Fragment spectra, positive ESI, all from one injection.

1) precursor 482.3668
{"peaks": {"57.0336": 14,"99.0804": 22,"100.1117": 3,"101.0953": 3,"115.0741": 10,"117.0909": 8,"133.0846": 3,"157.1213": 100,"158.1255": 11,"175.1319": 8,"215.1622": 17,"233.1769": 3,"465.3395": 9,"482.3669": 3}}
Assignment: Likely formula C24H48O8 ([M+NH4]+, ion C24H52NO8+). Observed at 539 s.
Possible structures for C24H48O8 [M+NH4]+ (probability): C=CCOCC(C)OCC(C)OCC(C)OCC(C)OCC(C)OCC(C)OCC(C)O (in silico) (0.18); C=CCOC(C)COC(C)COC(C)COC(C)COC(C)COC(C)COC(C)CO (in silico) (0.03); not listed (0.79)
Annotated peaks: 482.3669: C24H52NO8+ (precursor); 465.3395: C24H49O8+ (loss of NH3); 215.1622: C12H23O3+; 175.1319: C9H19O3+; 157.1213: C9H17O2+; 117.0909: C6H13O2+; 115.0741: C6H11O2+; 99.0804: C6H11O+; 57.0336: C3H5O+

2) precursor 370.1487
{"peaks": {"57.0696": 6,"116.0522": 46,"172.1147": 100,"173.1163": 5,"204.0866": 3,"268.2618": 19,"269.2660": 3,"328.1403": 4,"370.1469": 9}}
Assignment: Likely formula C18H27NO3S2 ([M+H]+, ion C18H28NO3S2+). Observed at 542 s.
Annotated peaks: 370.1469: C18H28NO3S2+ (precursor); 328.1403: C16H26NO2S2+ (loss of C2H2O); 172.1147: C9H18NS+; 116.0522: C5H10NS+; 57.0696: C4H9+

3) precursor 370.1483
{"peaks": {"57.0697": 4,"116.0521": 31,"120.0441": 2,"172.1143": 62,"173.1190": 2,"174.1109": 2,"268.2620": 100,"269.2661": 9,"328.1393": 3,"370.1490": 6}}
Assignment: Tentative composition C18H28NO3S2+. A better scan would help confirm this. Much of the strong signal is not assigned to this ion. Observed at 541 s.

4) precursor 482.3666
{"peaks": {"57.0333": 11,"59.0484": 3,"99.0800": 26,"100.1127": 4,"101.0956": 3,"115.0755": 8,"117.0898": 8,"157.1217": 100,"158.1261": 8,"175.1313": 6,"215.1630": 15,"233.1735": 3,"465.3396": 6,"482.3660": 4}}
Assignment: Likely formula C24H48O8 ([M+NH4]+, ion C24H52NO8+). Observed at 541 s.
Possible structures for C24H48O8 [M+NH4]+ (probability): C=CCOCC(C)OCC(C)OCC(C)OCC(C)OCC(C)OCC(C)OCC(C)O (in silico) (0.18); C=CCOC(C)COC(C)COC(C)COC(C)COC(C)COC(C)COC(C)CO (in silico) (0.03); not listed (0.79)
Annotated peaks: 482.3660: C24H52NO8+ (precursor); 465.3396: C24H49O8+ (loss of NH3); 215.1630: C12H23O3+; 175.1313: C9H19O3+; 157.1217: C9H17O2+; 117.0898: C6H13O2+; 115.0755: C6H11O2+; 99.0800: C6H11O+; 57.0333: C3H5O+

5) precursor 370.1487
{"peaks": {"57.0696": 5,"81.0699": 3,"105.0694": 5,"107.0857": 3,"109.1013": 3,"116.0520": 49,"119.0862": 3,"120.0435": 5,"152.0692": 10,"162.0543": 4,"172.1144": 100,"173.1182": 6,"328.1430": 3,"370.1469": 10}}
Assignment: Likely formula C18H27NO3S2 ([M+H]+, ion C18H28NO3S2+). Observed at 543 s.
Annotated peaks: 370.1469: C18H28NO3S2+ (precursor); 172.1144: C9H18NS+; 152.0692: C8H10NO2+; 116.0520: C5H10NS+; 105.0694: C8H9+; 57.0696: C4H9+

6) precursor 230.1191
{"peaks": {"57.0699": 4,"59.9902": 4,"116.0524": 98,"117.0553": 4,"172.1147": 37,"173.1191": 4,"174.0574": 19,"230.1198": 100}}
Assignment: Precursor loses C4H8 to 174.0574. Tentative formulas, best first: C11H20NO2S+ 0.90. If right, neutral C11H19NO2S, [M+H]+. If C11H20NO2S+: main product ions: 174.0574 C7H12NO2S+, 172.1147 C9H18NS+, 116.0524 C5H10NS+, 59.9902 CH2NS+. Observed at 542 s.

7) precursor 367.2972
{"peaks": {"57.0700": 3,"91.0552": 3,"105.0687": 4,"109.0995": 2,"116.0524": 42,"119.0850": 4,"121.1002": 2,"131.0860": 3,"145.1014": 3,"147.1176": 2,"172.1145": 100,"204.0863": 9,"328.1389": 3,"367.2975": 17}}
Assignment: Composition C26H39O+; not identified further. Another ion of the same compound would help confirm this. Much of the strong signal is not assigned to this ion. Observed at 554 s.

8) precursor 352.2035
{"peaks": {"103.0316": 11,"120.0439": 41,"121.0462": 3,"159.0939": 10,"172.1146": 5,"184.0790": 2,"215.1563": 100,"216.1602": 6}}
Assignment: Tentative composition C18H30N3O2S+. Observed at 543 s.
Annotated peaks: 215.1563: C11H23N2S+; 172.1146: C9H18NS+; 159.0939: C7H15N2S+; 103.0316: C3H7N2S+

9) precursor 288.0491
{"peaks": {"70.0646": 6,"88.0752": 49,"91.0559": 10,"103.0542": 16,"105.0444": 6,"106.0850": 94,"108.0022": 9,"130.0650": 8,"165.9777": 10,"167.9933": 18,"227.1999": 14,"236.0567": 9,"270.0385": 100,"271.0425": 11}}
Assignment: Composition C15H14NOS2+; not identified further. A better scan would help confirm this. Observed at 541 s.

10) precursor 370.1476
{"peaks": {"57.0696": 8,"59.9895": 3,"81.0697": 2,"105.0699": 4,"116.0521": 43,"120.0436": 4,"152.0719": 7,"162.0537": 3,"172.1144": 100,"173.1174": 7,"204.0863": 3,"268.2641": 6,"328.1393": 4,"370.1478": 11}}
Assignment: Likely formula C18H27NO3S2 ([M+H]+, ion C18H28NO3S2+). Observed at 542 s.
Annotated peaks: 370.1478: C18H28NO3S2+ (precursor); 328.1393: C16H26NO2S2+ (loss of C2H2O); 172.1144: C9H18NS+; 152.0719: C5H14NO2S+; 116.0521: C5H10NS+; 57.0696: C4H9+

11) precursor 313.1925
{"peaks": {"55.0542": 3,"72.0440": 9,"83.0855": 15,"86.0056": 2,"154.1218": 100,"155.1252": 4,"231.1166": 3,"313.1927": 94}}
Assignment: Tentative formulas, best first: C16H29N2O2S+ 0.74. If right, neutral C16H28N2O2S, [M+H]+. If C16H29N2O2S+: fragments: 154.1218 C9H16NO+, 83.0855 C6H11+, 72.0440 C3H6NO+. Observed at 541 s.

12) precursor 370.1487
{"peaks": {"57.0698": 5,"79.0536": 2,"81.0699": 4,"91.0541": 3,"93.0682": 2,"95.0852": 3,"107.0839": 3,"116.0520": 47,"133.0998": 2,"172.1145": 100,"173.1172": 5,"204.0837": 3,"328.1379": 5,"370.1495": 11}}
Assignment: Likely formula C18H27NO3S2 ([M+H]+, ion C18H28NO3S2+). Observed at 546 s.
Annotated peaks: 370.1495: C18H28NO3S2+ (precursor); 328.1379: C16H26NO2S2+ (loss of C2H2O); 172.1145: C9H18NS+; 116.0520: C5H10NS+; 57.0698: C4H9+

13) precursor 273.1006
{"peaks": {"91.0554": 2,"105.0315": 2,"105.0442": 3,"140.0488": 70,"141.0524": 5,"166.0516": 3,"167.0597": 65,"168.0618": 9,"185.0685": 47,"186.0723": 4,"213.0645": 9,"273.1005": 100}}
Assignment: [M+H]+ of C18H12N2O; best candidate, uncertain: phenyl(9H-pyrido[3,4-b]indol-1-yl)methanone, O=C(c1ccccc1)c1nccc2c1[nH]c1ccccc12. Observed at 553 s.
Possible structures for C18H12N2O [M+H]+ (probability): phenyl(9H-pyrido[3,4-b]indol-1-yl)methanone, O=C(c1ccccc1)c1nccc2c1[nH]c1ccccc12 (0.67); not listed (0.33)
Annotated peaks: 273.1005: C18H13N2O+ (precursor); 185.0685: C11H9N2O+ (loss of C7H4); 167.0597: C11H7N2+; 140.0488: C10H6N+

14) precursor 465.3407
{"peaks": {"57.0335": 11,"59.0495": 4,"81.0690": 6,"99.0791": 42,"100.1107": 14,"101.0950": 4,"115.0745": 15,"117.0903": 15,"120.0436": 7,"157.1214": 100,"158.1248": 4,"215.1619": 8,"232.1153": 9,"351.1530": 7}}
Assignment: Tentative composition C24H49O8+. Class: Organooxygen compounds. Observed at 538 s.
Annotated peaks: 215.1619: C12H23O3+; 157.1214: C9H17O2+; 117.0903: C6H13O2+; 115.0745: C6H11O2+; 101.0950: C6H13O+; 99.0791: C6H11O+; 81.0690: C6H9+; 59.0495: C3H7O+; 57.0335: C3H5O+

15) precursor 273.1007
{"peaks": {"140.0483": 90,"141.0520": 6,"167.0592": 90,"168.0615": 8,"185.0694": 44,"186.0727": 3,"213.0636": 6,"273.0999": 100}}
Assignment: [M+H]+ of C18H12N2O; best candidate, uncertain: phenyl(9H-pyrido[3,4-b]indol-1-yl)methanone, O=C(c1ccccc1)c1nccc2c1[nH]c1ccccc12. Observed at 551 s.
Possible structures for C18H12N2O [M+H]+ (probability): phenyl(9H-pyrido[3,4-b]indol-1-yl)methanone, O=C(c1ccccc1)c1nccc2c1[nH]c1ccccc12 (0.68); not listed (0.32)
Annotated peaks: 273.0999: C18H13N2O+ (precursor); 185.0694: C11H9N2O+ (loss of C7H4); 167.0592: C11H7N2+; 140.0483: C10H6N+

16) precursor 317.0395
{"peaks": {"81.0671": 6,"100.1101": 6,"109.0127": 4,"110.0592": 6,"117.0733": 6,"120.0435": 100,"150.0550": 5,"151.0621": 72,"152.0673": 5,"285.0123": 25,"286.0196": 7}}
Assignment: Precursor loses CH4O to 285.0123. Tentative formulas, best first: C15H13N2O2S2+ 0.65. If right, neutral C15H12N2O2S2, [M+H]+. If C15H13N2O2S2+: fragment formulas: 285.0123 C14H9N2OS2+, 150.0550 C8H8NO2+, 110.0592 C6H8NO+. Observed at 540 s.

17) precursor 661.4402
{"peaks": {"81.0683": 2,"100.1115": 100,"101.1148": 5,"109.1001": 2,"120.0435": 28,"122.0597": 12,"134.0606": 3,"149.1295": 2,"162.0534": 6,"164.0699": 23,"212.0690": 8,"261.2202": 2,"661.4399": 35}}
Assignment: Low-mass fragments fit 100.1115 C6H14N+. Tentative formulas, best first: C37H61N2O8+ 0.10. Observed at 558 s.

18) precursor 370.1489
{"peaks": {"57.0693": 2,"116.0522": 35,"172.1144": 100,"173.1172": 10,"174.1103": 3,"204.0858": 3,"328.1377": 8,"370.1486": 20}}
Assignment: Likely formula C18H27NO3S2 ([M+H]+, ion C18H28NO3S2+). Observed at 557 s.
Annotated peaks: 370.1486: C18H28NO3S2+ (precursor); 328.1377: C16H26NO2S2+ (loss of C2H2O); 172.1144: C9H18NS+; 116.0522: C5H10NS+

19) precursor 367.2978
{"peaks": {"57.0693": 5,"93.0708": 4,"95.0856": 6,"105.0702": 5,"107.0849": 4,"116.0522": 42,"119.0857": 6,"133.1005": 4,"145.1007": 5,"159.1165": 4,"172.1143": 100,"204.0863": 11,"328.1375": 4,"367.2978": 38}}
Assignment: Composition C26H39O+; not identified further. Another ion of the same compound would help confirm this. Much of the strong signal is not assigned to this ion. Observed at 553 s.

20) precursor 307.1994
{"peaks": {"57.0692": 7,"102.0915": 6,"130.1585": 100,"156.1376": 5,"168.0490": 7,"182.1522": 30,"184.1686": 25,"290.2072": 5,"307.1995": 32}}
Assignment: Tentative formulas, best first: C17H27N2O3+ 0.85. If right, neutral C17H26N2O3, [M+H]+. If C17H27N2O3+: fragment formulas: 184.1686 C11H22NO+, 182.1522 C11H20NO+, 156.1376 C9H18NO+, 130.1585 C8H20N+, 102.0915 C5H12NO+, 57.0692 C4H9+. Observed at 561 s.

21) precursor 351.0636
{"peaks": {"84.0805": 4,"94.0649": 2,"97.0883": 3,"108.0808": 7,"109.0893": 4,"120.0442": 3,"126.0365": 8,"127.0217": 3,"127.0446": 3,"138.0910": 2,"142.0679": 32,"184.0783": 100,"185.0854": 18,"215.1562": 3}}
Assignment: Low-mass fragments fit 108.0808 C7H10N+. Tentative formulas, best first: C15H15N2O6S+ 0.18. Observed at 541 s.

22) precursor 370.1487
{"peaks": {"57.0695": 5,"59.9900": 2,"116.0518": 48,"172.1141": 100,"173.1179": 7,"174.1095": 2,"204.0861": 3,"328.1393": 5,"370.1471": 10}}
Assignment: Likely formula C18H27NO3S2 ([M+H]+, ion C18H28NO3S2+). Observed at 551 s.
Annotated peaks: 370.1471: C18H28NO3S2+ (precursor); 328.1393: C16H26NO2S2+ (loss of C2H2O); 172.1141: C9H18NS+; 116.0518: C5H10NS+; 57.0695: C4H9+

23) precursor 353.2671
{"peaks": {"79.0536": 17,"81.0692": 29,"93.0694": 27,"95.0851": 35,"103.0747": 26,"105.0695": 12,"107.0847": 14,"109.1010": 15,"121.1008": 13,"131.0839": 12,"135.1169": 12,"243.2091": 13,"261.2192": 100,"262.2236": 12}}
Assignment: Probably MG 18:3, C21H36O4, as [M+H]+. Observed at 546 s.
Annotated peaks: 261.2192: C18H29O+ (loss of C3H8O3); 243.2091: C18H27+; 135.1169: C10H15+; 131.0839: C10H11+; 121.1008: C9H13+; 109.1010: C8H13+; 107.0847: C8H11+; 105.0695: C8H9+; 103.0747: C5H11O2+; 95.0851: C7H11+; 93.0694: C7H9+; 81.0692: C6H9+; 79.0536: C6H7+

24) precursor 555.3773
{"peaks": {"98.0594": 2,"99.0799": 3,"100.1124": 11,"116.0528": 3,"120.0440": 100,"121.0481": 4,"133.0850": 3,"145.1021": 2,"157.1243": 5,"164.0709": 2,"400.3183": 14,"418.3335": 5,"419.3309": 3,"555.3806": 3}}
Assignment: Likely formula C33H50N2O5 ([M+H]+, ion C33H51N2O5+). Observed at 539 s.
Annotated peaks: 555.3806: C33H51N2O5+ (precursor); 400.3183: C26H42NO2+; 100.1124: C6H14N+

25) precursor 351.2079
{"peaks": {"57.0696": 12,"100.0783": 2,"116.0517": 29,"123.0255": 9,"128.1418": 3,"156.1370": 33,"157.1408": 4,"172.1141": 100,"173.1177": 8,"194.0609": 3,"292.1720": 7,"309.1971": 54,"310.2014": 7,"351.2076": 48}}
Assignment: Likely formula C19H30N2O2S ([M+H]+, ion C19H31N2O2S+). Observed at 561 s.
Annotated peaks: 351.2076: C19H31N2O2S+ (precursor); 309.1971: C17H29N2OS+ (loss of C2H2O); 292.1720: C17H26NOS+ (loss of C2H5NO); 172.1141: C9H18NS+; 156.1370: C9H18NO+; 123.0255: C7H7S+; 116.0517: C5H10NS+; 57.0696: C4H9+

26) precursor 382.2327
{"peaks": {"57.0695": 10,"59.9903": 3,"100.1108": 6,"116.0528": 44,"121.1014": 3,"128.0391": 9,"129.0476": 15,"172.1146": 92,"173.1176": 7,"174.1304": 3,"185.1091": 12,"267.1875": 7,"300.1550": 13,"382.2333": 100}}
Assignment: Low-mass fragments fit 100.1108 C6H14N+, 57.0695 C4H9+. Tentative formulas, best first: C20H36N3S2+ 0.11. Observed at 540 s.

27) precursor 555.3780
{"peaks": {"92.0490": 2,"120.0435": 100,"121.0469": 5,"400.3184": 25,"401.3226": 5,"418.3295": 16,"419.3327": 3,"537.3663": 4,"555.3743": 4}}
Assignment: Likely formula C33H50N2O5 ([M+H]+, ion C33H51N2O5+). Observed at 537 s.
Annotated peaks: 555.3743: C33H51N2O5+ (precursor); 418.3295: C26H44NO3+; 400.3184: C26H42NO2+

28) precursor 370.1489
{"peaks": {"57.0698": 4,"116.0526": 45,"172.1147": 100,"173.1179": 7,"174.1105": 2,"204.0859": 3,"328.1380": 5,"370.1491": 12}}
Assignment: Likely formula C18H27NO3S2 ([M+H]+, ion C18H28NO3S2+). Observed at 559 s.
Annotated peaks: 370.1491: C18H28NO3S2+ (precursor); 328.1380: C16H26NO2S2+ (loss of C2H2O); 172.1147: C9H18NS+; 116.0526: C5H10NS+; 57.0698: C4H9+

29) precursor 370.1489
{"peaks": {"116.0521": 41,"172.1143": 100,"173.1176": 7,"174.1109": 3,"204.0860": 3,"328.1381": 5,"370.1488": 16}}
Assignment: Likely formula C18H27NO3S2 ([M+H]+, ion C18H28NO3S2+). Observed at 556 s.
Annotated peaks: 370.1488: C18H28NO3S2+ (precursor); 328.1381: C16H26NO2S2+ (loss of C2H2O); 172.1143: C9H18NS+; 116.0521: C5H10NS+

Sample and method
MS platform: ESI-qQTOF Impact II
Medium: A1 medium
Run type: medium control
Dataset: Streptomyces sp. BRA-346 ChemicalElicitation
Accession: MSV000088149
